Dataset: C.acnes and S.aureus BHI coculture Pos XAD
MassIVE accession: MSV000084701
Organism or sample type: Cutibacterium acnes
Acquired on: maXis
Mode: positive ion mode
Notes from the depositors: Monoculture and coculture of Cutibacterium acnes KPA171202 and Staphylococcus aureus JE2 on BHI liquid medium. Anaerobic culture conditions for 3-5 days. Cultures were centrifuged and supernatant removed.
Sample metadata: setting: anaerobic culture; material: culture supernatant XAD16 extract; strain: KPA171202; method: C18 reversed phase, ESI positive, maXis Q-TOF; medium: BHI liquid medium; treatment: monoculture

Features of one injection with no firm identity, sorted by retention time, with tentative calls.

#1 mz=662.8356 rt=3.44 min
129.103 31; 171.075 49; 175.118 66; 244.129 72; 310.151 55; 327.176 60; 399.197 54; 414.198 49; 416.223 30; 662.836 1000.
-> Small ions: 171.075 C7H11N2O3+.

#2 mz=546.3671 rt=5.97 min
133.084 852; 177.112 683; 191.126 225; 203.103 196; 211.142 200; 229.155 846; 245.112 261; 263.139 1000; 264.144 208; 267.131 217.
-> Unknown.

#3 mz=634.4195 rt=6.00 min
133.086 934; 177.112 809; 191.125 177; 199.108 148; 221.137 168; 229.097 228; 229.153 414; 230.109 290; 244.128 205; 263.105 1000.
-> Small ions: 133.086 C6H13O3+. Possible markers: 133.086 (polyethylene glycol unit).

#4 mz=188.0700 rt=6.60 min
117.057 54 "C8H7N+•"; 128.046 57; 129.056 144; 130.064 62 "C9H8N+"; 133.052 48 "C8H7NO+•"; 144.079 53; 145.052 142 "C9H7NO+•"; 146.059 52 "C9H8NO+"; 160.076 420 "C10H10NO+"; 188.070 1000 "C11H10NO2+ (precursor)".
-> Best ion formula, uncertain: C11H10NO2+. The call may need more than this one scan.

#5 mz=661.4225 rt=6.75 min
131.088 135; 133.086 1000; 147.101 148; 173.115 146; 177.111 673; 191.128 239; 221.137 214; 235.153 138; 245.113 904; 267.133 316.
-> Small ions: 147.101 C7H15O3+.

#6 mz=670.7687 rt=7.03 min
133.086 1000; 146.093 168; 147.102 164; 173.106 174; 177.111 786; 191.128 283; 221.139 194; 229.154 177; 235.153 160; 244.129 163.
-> Small ions: 133.086 C6H13O3+. Possible markers: 133.086 (polyethylene glycol unit).

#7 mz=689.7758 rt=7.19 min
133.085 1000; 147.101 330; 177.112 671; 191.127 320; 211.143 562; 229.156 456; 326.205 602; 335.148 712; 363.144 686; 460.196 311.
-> Small ions: 147.101 C7H15O3+.

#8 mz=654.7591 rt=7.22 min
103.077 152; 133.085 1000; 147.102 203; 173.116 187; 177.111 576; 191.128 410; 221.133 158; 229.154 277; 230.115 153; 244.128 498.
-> No annotation.

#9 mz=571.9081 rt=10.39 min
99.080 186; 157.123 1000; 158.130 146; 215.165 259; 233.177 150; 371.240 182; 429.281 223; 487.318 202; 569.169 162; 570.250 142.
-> Small ions: 99.080 C6H11O+.

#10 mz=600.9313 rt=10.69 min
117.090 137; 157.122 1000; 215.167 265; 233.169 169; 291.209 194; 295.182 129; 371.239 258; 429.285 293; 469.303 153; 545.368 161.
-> Small ions: 117.090 C6H13O2+.

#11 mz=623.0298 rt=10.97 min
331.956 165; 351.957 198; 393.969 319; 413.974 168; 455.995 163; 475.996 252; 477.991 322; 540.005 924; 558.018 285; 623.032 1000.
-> Not annotated.

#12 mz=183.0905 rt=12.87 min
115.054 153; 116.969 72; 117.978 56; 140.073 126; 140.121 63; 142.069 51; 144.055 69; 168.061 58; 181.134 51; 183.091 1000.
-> Best ion formula, uncertain: C12H11N2+. This scan alone may not settle the call.
